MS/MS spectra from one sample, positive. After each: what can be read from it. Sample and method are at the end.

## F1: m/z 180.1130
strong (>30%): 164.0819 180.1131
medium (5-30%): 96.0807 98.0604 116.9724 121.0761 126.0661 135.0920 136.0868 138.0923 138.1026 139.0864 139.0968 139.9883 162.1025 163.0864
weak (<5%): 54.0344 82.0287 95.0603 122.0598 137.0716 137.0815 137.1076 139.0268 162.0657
Neutral losses: NH3 to 163.0864, H2O to 162.1025, C2H2O to 138.1026, CH3NO to 135.0920. Peaks explained: 164.0819 C8H10N3O+, 138.1026 C7H12N3+. Ion formula probably C9H14N3O+. RT = 364 s

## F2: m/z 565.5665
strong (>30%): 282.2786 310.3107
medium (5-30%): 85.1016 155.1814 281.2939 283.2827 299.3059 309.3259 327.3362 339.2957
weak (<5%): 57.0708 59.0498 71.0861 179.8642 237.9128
[M+H]+ of C36H72N2O2; probably N-[2-(hexadecanoylamino)ethyl]octadecanamide, CCCCCCCCCCCCCCCCCC(=O)NCCNC(=O)CCCCCCCCCCCCCCC or a near isomer. RT = 369 s.
Ranked candidates for C36H72N2O2 [M+H]+: N-[2-(hexadecanoylamino)ethyl]octadecanamide, CCCCCCCCCCCCCCCCCC(=O)NCCNC(=O)CCCCCCCCCCCCCCC 73%; something else 27%

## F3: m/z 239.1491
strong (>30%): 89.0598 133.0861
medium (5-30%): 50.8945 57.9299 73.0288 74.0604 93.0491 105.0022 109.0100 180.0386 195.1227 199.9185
Likely pentaethylene glycol, OCCOCCOCCOCCOCCO (C10H22O6, [M+H]+). RT = 361 s.
Ranked candidates for C10H22O6 [M+H]+: pentaethylene glycol, OCCOCCOCCOCCOCCO 84%; something else 16%

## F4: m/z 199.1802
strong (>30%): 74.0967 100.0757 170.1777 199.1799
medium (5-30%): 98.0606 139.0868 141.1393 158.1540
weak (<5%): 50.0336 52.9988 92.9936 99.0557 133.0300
C11H23N2O+; most likely C11H22N2O as [M+H]+. No structure assigned. RT = 357 s.
Ranked candidates for C11H22N2O [M+H]+: 3-cyclohexyl-1,1-diethylurea, CCN(CC)C(=O)NC1CCCCC1 36%; something else 64%

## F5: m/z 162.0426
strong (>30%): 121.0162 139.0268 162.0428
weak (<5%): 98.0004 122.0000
Reads as calcium adduct ion (CaC2H10N4O2+). RT = 362 s

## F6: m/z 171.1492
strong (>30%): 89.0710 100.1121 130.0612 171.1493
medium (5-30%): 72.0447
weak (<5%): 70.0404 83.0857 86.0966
Peaks explained: 100.1121 C6H14N+, 89.0710 C3H9N2O+, 72.0447 C3H6NO+. C9H19N2O+; most likely C9H18N2O as [M+H]+. No structure assigned. RT = 370 s

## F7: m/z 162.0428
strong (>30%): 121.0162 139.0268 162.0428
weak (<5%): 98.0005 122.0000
Reads as calcium adduct ion (CaC2H10N4O2+). RT = 372 s

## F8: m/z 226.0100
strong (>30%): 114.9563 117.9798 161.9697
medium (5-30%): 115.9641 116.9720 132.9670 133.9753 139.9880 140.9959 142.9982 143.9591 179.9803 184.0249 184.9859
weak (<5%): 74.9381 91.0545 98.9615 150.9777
Likely inorganic or metal-containing ion. RT = 374 s

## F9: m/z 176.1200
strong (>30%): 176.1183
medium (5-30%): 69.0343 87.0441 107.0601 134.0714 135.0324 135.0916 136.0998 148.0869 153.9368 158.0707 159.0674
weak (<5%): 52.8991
Ion formula probably C10H14N3+. RT = 363 s

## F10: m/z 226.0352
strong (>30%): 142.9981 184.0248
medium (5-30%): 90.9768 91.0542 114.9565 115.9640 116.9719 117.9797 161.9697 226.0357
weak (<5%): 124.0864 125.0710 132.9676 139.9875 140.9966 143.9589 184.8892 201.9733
Likely inorganic or metal-containing ion. This scan alone may not settle the call. RT = 356 s

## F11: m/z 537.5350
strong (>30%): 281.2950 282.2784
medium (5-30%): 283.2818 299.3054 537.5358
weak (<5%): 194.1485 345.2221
Peaks explained: 282.2784 C18H36NO+, 281.2950 C18H37N2+. Tentatively N-[2-(hexadecanoylamino)ethyl]hexadecanamide, CCCCCCCCCCCCCCCC(=O)NCCNC(=O)CCCCCCCCCCCCCCC or a related isomer (C34H68N2O2, [M+H]+). Class: Fatty Acyls. RT = 365 s.
Ranked candidates for C34H68N2O2 [M+H]+: N-[2-(hexadecanoylamino)ethyl]hexadecanamide, CCCCCCCCCCCCCCCC(=O)NCCNC(=O)CCCCCCCCCCCCCCC 68%; something else 32%

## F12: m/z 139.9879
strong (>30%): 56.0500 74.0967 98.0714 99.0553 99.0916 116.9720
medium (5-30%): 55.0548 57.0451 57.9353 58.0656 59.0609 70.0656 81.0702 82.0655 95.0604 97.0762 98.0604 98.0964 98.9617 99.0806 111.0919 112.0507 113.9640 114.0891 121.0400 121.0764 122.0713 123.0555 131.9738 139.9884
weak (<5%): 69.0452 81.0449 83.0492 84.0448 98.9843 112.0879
Unknown. RT = 358 s

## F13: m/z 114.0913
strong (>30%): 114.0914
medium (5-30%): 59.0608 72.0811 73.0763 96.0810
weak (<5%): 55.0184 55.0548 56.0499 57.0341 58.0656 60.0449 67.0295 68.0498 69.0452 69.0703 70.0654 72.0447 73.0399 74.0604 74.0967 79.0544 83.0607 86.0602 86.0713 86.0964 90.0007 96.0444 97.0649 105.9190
Neutral losses: H2O to 96.0810, H2O + NH3 to 79.0544, C2H2O to 72.0811, CH3NO to 69.0703. C6H12NO+; most likely C6H11NO as [M+H]+. No structure assigned. RT = 363 s.
Ranked candidates for C6H11NO [M+H]+: Caprolactam, OC1=NCCCCC1 22%; 3-iminohexan-2-one, CCCC(=N)C(C)=O 7%; 4-iminohexan-2-one, CCC(=N)CC(C)=O 4%; something else 67%

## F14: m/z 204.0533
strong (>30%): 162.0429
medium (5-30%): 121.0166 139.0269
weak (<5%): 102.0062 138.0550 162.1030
Neutral losses: C2H2O to 162.0429. C8H11KN3O+; most likely C8H11N3O as [M+K]+. No structure assigned. Another ion of the same compound would help confirm this. RT = 368 s

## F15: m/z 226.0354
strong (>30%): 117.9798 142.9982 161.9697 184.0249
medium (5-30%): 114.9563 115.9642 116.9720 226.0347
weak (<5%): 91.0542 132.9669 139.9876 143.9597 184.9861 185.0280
Likely inorganic or metal-containing ion. This scan alone may not settle the call. RT = 366 s

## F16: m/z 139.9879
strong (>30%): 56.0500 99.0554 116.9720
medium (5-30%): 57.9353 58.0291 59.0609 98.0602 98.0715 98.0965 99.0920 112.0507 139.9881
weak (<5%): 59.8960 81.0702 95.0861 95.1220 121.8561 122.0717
Likely inorganic or metal-containing ion. This scan alone may not settle the call. RT = 371 s

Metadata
Source given for the study: environmental samples
Instrument: Q Exactive
Preparation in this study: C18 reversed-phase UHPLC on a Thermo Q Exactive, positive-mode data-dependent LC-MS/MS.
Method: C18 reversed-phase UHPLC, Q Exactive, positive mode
Dataset: EMP 500 Metabolomics
Keywords: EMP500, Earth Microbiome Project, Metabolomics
